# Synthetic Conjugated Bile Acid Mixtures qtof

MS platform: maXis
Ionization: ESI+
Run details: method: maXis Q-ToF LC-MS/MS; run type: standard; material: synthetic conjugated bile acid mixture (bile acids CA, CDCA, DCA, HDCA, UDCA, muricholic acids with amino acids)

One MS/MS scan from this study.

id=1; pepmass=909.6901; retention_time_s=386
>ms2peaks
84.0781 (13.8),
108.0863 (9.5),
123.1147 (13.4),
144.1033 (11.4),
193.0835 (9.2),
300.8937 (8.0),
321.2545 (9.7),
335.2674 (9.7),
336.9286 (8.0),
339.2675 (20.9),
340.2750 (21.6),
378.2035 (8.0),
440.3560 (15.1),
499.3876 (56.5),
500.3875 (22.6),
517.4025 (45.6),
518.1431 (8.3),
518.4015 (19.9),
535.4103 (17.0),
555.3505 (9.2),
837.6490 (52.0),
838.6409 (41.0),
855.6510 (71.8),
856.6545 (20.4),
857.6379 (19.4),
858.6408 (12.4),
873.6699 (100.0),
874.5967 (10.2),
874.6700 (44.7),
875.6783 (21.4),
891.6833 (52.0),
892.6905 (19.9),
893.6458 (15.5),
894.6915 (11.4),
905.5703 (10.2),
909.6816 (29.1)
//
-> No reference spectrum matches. Formula: undetermined. Mass differences fit H2O to 891.6833, 2 H2O to 873.6699. Fragments with one fitting formula: 144.1033 C7H14NO2+.
